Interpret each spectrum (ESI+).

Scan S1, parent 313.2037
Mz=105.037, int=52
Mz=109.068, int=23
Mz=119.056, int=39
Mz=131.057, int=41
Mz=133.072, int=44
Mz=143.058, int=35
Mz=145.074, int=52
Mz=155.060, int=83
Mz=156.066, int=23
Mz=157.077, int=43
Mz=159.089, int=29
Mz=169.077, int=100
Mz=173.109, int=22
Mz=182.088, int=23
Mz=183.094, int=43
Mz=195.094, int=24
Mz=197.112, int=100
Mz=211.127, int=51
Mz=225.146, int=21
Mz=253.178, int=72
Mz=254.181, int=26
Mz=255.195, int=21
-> Formula: undetermined. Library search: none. RT = 6.3 min

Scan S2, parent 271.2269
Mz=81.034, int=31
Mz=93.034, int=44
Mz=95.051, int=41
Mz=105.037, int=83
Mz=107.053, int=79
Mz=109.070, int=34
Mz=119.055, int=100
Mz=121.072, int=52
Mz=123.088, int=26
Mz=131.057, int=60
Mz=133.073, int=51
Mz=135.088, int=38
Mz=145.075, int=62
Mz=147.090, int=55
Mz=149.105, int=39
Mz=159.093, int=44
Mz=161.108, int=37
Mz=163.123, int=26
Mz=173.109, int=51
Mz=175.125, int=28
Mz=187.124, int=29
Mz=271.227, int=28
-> Formula: undetermined. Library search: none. RT = 6.9 min

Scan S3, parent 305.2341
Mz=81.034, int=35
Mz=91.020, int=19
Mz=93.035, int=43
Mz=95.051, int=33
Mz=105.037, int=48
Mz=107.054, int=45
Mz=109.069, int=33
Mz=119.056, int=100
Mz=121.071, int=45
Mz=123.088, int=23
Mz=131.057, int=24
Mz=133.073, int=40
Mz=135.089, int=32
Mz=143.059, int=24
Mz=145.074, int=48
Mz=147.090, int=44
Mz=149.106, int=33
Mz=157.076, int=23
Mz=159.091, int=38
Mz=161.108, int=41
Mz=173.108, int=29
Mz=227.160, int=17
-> Low-mass fragments fit 161.108 C10H13N2+, 81.034 C5H5O+. Formula: undetermined. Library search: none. RT = 6.1 min

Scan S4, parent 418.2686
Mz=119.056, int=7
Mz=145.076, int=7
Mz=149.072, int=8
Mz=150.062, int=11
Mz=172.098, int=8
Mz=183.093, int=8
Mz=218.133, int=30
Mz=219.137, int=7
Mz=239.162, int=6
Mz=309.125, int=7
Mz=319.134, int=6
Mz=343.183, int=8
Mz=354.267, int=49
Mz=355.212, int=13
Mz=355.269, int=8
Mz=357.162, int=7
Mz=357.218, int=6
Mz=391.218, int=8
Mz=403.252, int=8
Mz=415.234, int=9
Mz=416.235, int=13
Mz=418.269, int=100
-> Low-mass fragments fit 145.076 C9H9N2+. Formula: undetermined. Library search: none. RT = 6.1 min

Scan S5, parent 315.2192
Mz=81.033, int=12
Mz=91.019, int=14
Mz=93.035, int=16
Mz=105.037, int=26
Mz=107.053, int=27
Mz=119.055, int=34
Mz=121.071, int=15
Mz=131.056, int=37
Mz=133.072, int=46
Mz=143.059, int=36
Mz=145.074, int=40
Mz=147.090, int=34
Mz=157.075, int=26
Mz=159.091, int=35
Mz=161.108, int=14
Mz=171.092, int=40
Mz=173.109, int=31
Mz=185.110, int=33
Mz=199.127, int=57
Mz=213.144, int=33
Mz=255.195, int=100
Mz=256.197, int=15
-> Low-mass fragments fit 171.092 C11H11N2+, 159.091 C10H11N2+. Often a marker: 159.091 (tryptophan immonium); isomers are possible. Formula: undetermined. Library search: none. RT = 6.6 min

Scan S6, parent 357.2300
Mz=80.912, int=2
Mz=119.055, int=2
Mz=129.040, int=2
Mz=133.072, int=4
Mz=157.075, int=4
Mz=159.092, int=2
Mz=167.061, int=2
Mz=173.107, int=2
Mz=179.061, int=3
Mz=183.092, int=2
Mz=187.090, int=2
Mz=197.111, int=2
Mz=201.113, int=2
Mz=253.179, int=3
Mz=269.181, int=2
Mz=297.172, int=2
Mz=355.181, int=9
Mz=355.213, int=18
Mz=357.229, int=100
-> Low-mass fragments fit 173.107 C11H13N2+, 159.092 C10H11N2+. Formula: undetermined. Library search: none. RT = 7.0 min

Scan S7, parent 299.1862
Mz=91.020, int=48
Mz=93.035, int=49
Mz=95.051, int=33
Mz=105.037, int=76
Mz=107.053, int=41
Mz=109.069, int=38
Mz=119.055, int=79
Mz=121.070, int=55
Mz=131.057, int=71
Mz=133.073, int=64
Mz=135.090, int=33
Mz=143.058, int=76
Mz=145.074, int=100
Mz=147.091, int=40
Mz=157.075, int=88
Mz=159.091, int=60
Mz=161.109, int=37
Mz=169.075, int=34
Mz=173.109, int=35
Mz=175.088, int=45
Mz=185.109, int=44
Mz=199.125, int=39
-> Low-mass fragments fit 159.091 C10H11N2+, 147.091 C9H11N2+. Often a marker: 159.091 (tryptophan immonium); isomers are possible. Formula: undetermined. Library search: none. RT = 6.4 min

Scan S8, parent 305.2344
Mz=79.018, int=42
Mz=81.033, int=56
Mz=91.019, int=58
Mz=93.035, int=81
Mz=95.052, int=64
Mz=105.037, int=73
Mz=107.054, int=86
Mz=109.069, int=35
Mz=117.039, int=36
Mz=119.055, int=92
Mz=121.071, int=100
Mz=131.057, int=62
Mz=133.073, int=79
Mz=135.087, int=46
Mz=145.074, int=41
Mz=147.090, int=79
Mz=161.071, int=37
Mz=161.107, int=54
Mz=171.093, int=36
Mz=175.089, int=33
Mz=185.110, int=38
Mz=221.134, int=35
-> Low-mass fragments fit 161.107 C10H13N2+, 81.033 C5H5O+, 79.018 C5H3O+. Formula: undetermined. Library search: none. RT = 7.2 min

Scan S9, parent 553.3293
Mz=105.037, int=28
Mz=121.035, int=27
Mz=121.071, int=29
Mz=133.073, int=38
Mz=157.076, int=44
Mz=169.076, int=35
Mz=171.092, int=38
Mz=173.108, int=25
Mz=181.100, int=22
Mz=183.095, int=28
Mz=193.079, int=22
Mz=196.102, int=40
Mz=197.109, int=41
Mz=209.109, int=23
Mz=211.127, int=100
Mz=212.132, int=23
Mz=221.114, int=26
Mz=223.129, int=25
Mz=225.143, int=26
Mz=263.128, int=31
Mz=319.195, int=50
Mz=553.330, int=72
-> Low-mass fragments fit 169.076 C11H9N2+, 157.076 C10H9N2+. Formula: undetermined. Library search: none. RT = 7.2 min

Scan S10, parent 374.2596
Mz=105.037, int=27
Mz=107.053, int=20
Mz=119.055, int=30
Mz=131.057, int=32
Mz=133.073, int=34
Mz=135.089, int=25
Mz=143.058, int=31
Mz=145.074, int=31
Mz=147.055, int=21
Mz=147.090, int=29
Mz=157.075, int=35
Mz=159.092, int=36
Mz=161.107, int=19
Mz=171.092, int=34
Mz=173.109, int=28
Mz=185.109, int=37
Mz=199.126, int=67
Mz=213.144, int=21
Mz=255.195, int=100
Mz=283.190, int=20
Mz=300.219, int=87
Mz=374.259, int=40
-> Low-mass fragments fit 171.092 C11H11N2+, 161.107 C10H13N2+, 159.092 C10H11N2+. Often a marker: 159.092 (tryptophan immonium); isomers are possible. Formula: undetermined. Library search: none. RT = 6.5 min

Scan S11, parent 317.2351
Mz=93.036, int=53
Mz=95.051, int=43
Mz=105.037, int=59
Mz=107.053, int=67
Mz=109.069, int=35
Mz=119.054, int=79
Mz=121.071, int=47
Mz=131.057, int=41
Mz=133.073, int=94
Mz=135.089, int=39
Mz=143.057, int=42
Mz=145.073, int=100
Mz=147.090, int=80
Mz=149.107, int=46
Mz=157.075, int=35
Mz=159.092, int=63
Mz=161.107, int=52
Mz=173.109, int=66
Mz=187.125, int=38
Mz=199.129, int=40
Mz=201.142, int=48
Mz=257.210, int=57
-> Low-mass fragments fit 161.107 C10H13N2+, 159.092 C10H11N2+, 149.107 C9H13N2+. Often a marker: 159.092 (tryptophan immonium); isomers are possible. Formula: undetermined. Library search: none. RT = 6.3 min

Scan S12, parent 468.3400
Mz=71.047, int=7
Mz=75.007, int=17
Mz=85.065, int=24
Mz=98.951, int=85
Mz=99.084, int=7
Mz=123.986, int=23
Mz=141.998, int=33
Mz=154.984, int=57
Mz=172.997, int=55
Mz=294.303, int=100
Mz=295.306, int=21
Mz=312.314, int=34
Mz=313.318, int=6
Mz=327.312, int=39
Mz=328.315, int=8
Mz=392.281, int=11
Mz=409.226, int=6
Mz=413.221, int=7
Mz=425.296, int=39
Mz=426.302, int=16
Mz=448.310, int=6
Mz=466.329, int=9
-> Low-mass fragments fit 85.065 C5H9O+, 75.007 C2H3O3+. Formula: undetermined. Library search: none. RT = 6.2 min

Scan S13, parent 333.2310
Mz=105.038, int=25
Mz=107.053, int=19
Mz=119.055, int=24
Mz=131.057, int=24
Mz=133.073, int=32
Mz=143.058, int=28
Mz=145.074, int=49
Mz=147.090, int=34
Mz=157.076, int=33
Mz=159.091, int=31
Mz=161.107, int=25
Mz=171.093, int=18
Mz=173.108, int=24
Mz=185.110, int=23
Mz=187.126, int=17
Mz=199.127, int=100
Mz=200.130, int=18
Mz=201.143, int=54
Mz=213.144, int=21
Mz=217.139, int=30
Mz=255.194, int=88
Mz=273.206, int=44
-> Low-mass fragments fit 161.107 C10H13N2+, 159.091 C10H11N2+, 157.076 C10H9N2+. Often a marker: 159.091 (tryptophan immonium); isomers are possible. Formula: undetermined. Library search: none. RT = 6.5 min

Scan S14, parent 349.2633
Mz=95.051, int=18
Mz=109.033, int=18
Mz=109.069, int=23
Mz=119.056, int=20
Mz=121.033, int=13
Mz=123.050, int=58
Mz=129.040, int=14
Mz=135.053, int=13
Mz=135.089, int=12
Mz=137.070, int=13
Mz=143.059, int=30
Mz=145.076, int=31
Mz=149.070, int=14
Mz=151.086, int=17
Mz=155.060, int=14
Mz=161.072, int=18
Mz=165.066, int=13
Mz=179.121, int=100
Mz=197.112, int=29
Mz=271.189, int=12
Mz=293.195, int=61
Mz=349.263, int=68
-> Low-mass fragments fit 145.076 C9H9N2+. Formula: undetermined. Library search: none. RT = 6.3 min

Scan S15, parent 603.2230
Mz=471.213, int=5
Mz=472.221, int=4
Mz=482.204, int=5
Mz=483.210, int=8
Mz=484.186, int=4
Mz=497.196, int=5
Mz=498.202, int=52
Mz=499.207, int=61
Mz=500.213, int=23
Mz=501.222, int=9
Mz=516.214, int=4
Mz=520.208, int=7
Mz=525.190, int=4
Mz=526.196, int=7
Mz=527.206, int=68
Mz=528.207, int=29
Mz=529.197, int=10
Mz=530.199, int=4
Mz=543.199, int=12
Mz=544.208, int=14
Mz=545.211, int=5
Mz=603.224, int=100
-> Losses from the precursor: C2H4O2 to 543.199. Formula candidates: C26H39N2O12S+ 0.15. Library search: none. RT = 7.2 min

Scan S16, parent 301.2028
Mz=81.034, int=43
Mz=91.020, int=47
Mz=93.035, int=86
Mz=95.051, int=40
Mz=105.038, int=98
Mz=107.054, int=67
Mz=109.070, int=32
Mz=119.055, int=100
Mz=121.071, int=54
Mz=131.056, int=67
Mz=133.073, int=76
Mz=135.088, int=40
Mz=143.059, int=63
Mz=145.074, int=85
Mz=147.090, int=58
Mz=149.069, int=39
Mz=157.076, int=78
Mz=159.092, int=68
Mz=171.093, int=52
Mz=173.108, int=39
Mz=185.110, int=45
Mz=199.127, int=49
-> Low-mass fragments fit 159.092 C10H11N2+, 157.076 C10H9N2+, 81.034 C5H5O+. Often a marker: 159.092 (tryptophan immonium); isomers are possible. Formula: undetermined. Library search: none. RT = 6.6 min

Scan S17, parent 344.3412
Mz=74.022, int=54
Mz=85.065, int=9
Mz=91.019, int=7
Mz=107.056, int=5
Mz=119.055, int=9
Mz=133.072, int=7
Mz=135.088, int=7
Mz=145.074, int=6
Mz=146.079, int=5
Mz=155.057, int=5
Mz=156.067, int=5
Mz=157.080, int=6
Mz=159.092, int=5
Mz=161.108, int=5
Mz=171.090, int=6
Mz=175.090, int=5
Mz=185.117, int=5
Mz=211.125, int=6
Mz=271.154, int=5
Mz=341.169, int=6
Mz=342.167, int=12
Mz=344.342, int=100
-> Low-mass fragments fit 85.065 C5H9O+. Formula: undetermined. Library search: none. RT = 6.7 min

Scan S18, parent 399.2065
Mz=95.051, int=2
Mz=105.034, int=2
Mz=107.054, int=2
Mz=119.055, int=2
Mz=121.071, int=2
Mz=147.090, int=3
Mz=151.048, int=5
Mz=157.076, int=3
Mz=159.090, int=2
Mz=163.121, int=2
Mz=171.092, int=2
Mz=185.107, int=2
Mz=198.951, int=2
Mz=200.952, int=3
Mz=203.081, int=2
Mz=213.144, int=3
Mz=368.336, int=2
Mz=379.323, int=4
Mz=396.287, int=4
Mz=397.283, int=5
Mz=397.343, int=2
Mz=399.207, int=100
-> Low-mass fragments fit 171.092 C11H11N2+, 157.076 C10H9N2+. Formula: undetermined. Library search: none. RT = 6.2 min

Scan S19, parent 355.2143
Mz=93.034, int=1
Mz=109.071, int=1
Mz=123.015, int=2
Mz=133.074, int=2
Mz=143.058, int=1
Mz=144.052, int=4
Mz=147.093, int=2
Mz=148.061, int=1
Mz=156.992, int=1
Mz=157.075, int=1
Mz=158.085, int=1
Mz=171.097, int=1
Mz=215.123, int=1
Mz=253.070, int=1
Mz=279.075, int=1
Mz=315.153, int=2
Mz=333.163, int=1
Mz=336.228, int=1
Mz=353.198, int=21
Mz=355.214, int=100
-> Low-mass fragments fit 148.061 C5H10NO4+, 93.034 C6H5O+. Formula: undetermined. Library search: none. RT = 6.4 min

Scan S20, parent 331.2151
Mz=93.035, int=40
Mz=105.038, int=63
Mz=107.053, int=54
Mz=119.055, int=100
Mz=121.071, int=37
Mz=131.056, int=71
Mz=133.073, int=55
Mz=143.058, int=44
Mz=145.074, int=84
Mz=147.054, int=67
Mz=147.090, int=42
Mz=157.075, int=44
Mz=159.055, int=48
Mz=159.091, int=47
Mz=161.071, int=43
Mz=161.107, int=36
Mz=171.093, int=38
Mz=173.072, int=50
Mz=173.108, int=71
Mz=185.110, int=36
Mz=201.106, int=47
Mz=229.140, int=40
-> Low-mass fragments fit 159.091 C10H11N2+. Often a marker: 159.091 (tryptophan immonium); isomers are possible. Formula: undetermined. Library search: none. RT = 6.2 min

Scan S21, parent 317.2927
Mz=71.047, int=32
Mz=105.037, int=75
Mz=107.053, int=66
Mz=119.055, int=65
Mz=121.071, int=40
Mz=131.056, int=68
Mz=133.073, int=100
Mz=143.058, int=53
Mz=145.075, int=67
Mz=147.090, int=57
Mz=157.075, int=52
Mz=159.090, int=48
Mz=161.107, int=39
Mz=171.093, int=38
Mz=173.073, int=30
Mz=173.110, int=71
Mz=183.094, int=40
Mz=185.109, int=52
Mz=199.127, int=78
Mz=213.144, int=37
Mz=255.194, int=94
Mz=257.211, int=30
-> Formula: undetermined. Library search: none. RT = 6.5 min

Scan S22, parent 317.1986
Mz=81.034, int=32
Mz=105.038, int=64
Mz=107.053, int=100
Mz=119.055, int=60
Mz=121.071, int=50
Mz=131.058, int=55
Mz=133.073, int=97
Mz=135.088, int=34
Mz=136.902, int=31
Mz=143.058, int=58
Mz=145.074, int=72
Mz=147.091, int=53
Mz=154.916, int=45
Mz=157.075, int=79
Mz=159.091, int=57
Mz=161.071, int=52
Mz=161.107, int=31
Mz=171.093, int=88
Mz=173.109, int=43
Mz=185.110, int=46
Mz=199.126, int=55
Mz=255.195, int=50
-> Low-mass fragments fit 161.107 C10H13N2+, 147.091 C9H11N2+, 81.034 C5H5O+. Formula: undetermined. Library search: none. RT = 6.1 min

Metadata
Sample origin: Sarcophyton glaucum
MS platform: maXis
Study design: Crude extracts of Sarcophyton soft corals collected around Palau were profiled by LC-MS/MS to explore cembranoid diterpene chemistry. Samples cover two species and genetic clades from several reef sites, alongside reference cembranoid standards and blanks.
Sample: setting: Peleliu; strain: S. glaucum clade F; method: C18 reverse phase, ESI positive, maXis; extract: dichloromethane-methanol (1:1); material: soft coral crude extract; latitude and longitude as deposited: 6.98 N, 134.22 E
Project: Sarcophyton coral samples from Palau
